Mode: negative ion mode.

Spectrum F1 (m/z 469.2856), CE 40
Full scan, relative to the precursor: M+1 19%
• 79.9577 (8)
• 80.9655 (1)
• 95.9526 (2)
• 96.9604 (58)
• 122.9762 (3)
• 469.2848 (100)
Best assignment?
Tentatively CCCCCCCCCCCCCCOCCOCCOCCOCCOS(=O)(=O)O or a related isomer (C22H46O8S, [M-H]-). Class: Organic sulfuric acids and derivatives. Eluted at 881 s.
Ranked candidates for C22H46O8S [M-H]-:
CCCCCCCCCCCCCCOCCOCCOCCOCCOS(=O)(=O)O, p=0.51
other, p=0.49
Annotated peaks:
96.9604 HO4S-
122.9762 C2H3O4S-
469.2848 C22H45O8S- precursor

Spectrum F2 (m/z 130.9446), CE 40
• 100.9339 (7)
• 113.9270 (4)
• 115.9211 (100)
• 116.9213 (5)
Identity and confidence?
Likely inorganic or metal-containing ion. Eluted at 881 s.

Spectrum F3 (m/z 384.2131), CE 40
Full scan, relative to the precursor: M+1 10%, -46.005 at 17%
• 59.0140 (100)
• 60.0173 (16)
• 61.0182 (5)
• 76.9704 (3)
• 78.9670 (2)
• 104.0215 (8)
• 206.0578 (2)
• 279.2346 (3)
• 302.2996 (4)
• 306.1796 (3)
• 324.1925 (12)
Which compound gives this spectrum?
Losses from the precursor: C2H4O2 to 324.1925. Eluted at 883 s.

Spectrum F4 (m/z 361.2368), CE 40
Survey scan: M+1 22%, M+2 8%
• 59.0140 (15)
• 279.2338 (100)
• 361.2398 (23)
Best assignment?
Best ion formula, uncertain: C20H34NaO4-. This ion alone may not settle the call. Eluted at 883 s.
Annotated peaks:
59.0140 C2H3O2-
279.2338 C18H31O2- (C2H3NaO2 lost)
361.2398 C20H34NaO4- precursor

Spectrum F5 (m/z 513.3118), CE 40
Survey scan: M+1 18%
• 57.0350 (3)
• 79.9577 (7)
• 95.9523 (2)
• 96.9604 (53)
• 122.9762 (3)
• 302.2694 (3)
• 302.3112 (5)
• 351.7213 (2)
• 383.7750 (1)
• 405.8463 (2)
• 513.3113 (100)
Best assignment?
Tentatively CCCCCCCCCCCCCCOCCOCCOCCOCCOCCOS(=O)(=O)O or a related isomer (C24H50O9S, [M-H]-). Eluted at 883 s.
Ranked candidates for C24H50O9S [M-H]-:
CCCCCCCCCCCCCCOCCOCCOCCOCCOCCOS(=O)(=O)O, p=0.26
CCCCCCCCCCCCOCC(C)OCC(C)OCCOCCOCCOS(=O)(=O)O (in silico), p=0.04
other, p=0.70
Annotated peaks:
57.0350 C3H5O-
96.9604 HO4S-
122.9762 C2H3O4S-
513.3113 C24H49O9S- precursor

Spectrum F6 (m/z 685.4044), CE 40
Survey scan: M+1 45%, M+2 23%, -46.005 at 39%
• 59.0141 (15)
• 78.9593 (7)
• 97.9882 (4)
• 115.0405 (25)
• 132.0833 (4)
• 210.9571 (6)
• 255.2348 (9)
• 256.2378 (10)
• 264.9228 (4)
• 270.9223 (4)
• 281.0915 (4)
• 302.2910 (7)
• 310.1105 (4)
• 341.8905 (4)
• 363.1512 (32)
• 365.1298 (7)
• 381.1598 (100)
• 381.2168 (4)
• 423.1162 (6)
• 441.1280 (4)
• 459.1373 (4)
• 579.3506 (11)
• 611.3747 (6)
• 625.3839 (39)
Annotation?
Losses from the precursor: C2H4O2 to 625.3839. Eluted at 883 s.

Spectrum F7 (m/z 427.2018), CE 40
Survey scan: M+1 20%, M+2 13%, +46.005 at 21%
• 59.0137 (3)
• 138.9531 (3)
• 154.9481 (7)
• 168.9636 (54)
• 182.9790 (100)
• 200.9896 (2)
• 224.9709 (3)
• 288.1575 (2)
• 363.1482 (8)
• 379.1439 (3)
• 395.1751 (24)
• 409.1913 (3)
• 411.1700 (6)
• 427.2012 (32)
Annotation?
Losses from the precursor: CH4O to 395.1751. Tentative formulas, best first: C18H35O9S- (score 0.36, explains 73%). Eluted at 883 s.

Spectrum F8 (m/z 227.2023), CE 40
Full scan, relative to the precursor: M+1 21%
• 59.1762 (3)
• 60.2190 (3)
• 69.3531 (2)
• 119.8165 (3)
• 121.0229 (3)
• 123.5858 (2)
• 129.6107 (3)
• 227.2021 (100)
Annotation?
Best ion formula, uncertain: C14H27O2-. A better scan would help confirm this. Eluted at 884 s.

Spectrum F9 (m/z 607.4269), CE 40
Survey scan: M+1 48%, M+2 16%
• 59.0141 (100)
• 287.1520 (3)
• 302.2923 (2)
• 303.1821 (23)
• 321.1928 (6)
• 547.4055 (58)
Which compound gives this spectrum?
Losses from the precursor: C2H4O2 to 547.4055. Eluted at 884 s.

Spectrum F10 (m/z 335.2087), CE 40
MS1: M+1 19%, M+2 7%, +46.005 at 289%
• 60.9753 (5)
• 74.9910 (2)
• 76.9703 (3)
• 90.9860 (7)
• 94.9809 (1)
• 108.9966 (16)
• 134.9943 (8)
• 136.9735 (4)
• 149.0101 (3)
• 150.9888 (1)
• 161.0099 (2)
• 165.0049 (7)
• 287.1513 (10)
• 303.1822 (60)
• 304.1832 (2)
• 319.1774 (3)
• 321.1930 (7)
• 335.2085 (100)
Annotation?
Best ion formula, uncertain: C16H31O7-. This ion alone may not settle the call. Eluted at 885 s.
Annotated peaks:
134.9943 C3H3O6-
136.9735 C2HO7-
149.0101 C4H5O6-
165.0049 C4H5O7-
287.1513 C14H23O6- (C2H8O lost)
303.1822 C15H27O6- (CH4O lost)
319.1774 C15H27O7- (CH4 lost)
321.1930 C15H29O7- (CH2 lost)
335.2085 C16H31O7- precursor

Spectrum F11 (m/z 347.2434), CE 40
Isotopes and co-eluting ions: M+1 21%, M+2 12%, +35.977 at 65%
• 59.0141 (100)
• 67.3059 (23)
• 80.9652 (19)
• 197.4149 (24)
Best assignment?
Best ion formula, uncertain: C18H35O6-. A better scan would help confirm this. Eluted at 885 s.
Annotated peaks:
59.0141 C2H3O2-

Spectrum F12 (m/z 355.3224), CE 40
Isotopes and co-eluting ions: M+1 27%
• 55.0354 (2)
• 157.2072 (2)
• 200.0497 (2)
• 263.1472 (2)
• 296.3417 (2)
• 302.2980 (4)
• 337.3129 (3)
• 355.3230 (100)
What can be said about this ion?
Best ion formula, uncertain: C22H43O3-. Eluted at 886 s.

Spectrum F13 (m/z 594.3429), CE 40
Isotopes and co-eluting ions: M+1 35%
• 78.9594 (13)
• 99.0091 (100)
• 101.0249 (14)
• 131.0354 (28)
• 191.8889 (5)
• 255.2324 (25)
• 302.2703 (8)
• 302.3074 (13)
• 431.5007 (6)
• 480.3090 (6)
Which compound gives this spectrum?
Probably PC 20:1;O2, C28H54NO10P, as [M-H]-. Eluted at 886 s.
Annotated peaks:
78.9594 O3P-
99.0091 C4H3O3-
101.0249 C4H5O3-
131.0354 C5H7O4-
302.2703 C17H36NO3-
302.3074 C18H40NO2-

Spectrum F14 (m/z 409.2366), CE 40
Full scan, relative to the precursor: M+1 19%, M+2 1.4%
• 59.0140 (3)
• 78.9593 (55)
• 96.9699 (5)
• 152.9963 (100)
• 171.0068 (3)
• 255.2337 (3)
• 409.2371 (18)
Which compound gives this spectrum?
Probably LPA 16:0, C19H39O7P, as [M-H]-. Eluted at 887 s.
Annotated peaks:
78.9593 O3P-
96.9699 H2O4P-
152.9963 C3H6O5P-
409.2371 C19H38O7P- precursor

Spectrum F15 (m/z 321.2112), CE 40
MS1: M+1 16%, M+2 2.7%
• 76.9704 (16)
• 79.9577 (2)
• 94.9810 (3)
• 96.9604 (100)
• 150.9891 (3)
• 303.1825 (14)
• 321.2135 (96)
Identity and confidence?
Tentative formulas, best first: C16H33O4S- (score 0.86, explains 61%). Top candidate: [M-H]- of C16H34O4S. If C16H33O4S-: main product ions: 96.9604 HO4S-, 76.9704 CHO2S-. Eluted at 888 s.

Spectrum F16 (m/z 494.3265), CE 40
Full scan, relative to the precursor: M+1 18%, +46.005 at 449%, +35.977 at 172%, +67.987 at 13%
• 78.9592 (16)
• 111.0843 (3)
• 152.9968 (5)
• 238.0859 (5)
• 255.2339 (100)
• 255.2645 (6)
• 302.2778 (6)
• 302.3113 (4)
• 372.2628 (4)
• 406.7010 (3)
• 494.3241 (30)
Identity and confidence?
Ion C24H49NO7P-, likely [M-H]- of C24H50NO7P; structure open. Eluted at 888 s.
Annotated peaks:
78.9592 O3P-
152.9968 C3H6O5P-
238.0859 C8H17NO5P-
255.2339 C16H31O2-
494.3241 C24H49NO7P- precursor

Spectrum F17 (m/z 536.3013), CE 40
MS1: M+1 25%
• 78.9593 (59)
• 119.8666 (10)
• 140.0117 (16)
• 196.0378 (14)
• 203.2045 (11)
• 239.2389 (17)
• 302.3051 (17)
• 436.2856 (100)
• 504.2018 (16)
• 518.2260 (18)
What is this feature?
Tentatively the lipid PE O-20:2;O2 (C25H48NO9P, [M-H]-). Eluted at 888 s.
Annotated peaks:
78.9593 O3P-
140.0117 C2H7NO4P-
196.0378 C5H11NO5P-
239.2389 C16H31O-
436.2856 C21H43NO6P-

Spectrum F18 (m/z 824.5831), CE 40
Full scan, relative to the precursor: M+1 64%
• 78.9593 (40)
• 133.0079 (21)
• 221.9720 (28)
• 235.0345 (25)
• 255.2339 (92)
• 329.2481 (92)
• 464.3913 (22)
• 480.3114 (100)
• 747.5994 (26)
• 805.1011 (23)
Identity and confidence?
Ion C46H83NO9P-, likely [M+HCOO]- of C45H82NO7P; structure open. Eluted at 889 s.
Annotated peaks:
78.9593 O3P-
255.2339 C16H31O2-
464.3913 C32H50NO-
480.3114 C23H47NO7P-

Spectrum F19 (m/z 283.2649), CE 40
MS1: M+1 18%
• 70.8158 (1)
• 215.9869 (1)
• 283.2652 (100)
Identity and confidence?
Best ion formula, uncertain: C18H35O2-. A better scan would help confirm this. Eluted at 889 s.

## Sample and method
Organism or sample type: Mus musculus
Mass spectrometer: Thermo Q Exactive HF hybrid Orbitrap
Preparation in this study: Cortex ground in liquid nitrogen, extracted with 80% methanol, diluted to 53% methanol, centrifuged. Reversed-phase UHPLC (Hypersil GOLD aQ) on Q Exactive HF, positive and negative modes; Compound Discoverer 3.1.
Genotype: wild type
Material: anterior cingulate cortex
Strain: C57 (wild-type control for Shank3b)
Run details: chromatography: Reversed phase; Thermo Hypersil GOLD aQ (100 x 2.1mm,1.9um); sample source: Anterior Cingulate Cortex
Title: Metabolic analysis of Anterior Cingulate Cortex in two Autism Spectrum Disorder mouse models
